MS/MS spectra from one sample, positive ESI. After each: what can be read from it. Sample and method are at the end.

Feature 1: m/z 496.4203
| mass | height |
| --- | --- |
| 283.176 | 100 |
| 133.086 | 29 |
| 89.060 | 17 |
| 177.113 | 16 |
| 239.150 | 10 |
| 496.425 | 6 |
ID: Ion C26H58NO7+, likely [M+NH4]+ of C26H54O7; structure open. Eluted at 33.9 min.
Candidates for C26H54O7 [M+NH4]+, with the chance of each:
3,6,9,12,15,18-Hexaoxadotriacontan-1-ol, CCCCCCCCCCCCCCOCCOCCOCCOCCOCCOCCO, p=0.30
CCCCCCCCCCCCC(C)OCCOCCOCCOCCOCCOCCO (in silico), p=0.07
other, p=0.63
Annotated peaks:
239.150 C10H23O6+
283.176 C12H27O7+
496.425 precursor

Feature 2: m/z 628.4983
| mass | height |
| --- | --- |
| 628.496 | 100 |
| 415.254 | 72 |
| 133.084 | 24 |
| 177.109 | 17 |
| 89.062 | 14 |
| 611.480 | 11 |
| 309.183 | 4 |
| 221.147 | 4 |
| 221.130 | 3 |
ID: Tentatively CCCCCCCCCCCCCCOCCOCCOCCOCCOCCOCCOCCOCCOCCO or a related isomer (C32H66O10, [M+NH4]+). This scan alone may not settle the call. Eluted at 34.0 min.
Candidates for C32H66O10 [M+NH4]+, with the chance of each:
CCCCCCCCCCCCCCOCCOCCOCCOCCOCCOCCOCCOCCOCCO, p=0.66
other, p=0.34
Annotated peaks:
415.254 C18H39O10+
628.496 precursor

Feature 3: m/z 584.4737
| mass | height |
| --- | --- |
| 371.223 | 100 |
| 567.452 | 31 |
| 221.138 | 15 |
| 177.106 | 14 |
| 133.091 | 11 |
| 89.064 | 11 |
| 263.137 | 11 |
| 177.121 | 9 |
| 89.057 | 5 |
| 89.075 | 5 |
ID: Best ion formula, uncertain: C30H66NO9+. This spectrum alone may not be enough to confirm it. Eluted at 34.0 min.

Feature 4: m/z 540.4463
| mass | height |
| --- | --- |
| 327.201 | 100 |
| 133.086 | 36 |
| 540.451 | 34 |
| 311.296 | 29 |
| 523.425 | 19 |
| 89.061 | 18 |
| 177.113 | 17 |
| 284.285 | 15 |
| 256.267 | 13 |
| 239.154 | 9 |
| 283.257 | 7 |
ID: Ion C28H62NO8+, likely [M+NH4]+ of C28H58O8; structure open. Eluted at 34.1 min.
Candidates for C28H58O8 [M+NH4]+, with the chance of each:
CCCCCCCCCCCCCCOCCOCCOCCOCCOCCOCCOCCO, p=0.26
CCCCCCCCCCCCC(C)OCCOCCOCCOCCOCCOCCOCCO (in silico), p=0.06
other, p=0.68
Annotated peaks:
327.201 C14H31O8+
540.451 precursor

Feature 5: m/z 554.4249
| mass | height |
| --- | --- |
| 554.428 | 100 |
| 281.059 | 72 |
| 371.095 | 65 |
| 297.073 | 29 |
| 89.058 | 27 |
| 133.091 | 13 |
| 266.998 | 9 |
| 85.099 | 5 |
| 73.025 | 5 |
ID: Best ion formula, uncertain: C28H60NO9+. This spectrum alone may not be enough to confirm it. Eluted at 34.2 min.

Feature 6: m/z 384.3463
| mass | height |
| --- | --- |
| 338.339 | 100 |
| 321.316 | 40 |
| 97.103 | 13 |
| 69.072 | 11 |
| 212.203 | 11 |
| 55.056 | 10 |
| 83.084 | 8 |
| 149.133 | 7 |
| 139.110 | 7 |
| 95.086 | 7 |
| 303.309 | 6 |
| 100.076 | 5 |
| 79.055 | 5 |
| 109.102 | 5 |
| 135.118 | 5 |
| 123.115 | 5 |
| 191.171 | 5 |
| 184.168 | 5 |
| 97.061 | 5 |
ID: The ion is C23H46NO3+. This scan alone may not settle the call. Eluted at 34.4 min.

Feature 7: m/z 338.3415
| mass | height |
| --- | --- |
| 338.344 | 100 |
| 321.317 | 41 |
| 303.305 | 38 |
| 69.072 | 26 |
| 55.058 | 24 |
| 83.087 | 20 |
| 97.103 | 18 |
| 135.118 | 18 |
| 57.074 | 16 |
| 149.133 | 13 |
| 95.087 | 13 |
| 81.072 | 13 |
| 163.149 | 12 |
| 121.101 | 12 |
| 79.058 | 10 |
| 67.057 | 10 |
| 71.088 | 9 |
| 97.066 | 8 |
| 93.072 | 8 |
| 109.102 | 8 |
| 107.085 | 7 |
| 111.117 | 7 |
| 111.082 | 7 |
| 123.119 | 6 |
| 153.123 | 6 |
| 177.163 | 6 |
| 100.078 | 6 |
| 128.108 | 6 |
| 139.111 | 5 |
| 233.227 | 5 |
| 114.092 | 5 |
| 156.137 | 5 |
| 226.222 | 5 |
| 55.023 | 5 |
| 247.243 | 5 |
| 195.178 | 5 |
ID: Ion C22H44NO+, likely [M+H]+ of C22H43NO; structure open. Eluted at 34.5 min.

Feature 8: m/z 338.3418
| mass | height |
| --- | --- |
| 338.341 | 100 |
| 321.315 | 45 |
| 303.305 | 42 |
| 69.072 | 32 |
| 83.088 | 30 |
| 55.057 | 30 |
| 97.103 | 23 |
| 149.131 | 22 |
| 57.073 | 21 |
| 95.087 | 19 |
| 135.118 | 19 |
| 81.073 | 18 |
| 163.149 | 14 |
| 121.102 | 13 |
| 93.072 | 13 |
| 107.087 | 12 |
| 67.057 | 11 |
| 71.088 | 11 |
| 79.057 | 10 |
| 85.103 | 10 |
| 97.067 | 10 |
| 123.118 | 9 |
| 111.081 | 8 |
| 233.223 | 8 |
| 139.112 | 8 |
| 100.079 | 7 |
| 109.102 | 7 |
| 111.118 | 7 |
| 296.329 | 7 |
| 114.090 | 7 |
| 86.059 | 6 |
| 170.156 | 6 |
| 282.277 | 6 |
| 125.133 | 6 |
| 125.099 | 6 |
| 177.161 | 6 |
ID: The ion is C22H44NO+. This scan alone may not settle the call. Eluted at 34.6 min.

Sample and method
Source given for the study: vinegar
Acquired on: Agilent 5977B,  TripleTOF5600
Material: commercial vinegar
Project: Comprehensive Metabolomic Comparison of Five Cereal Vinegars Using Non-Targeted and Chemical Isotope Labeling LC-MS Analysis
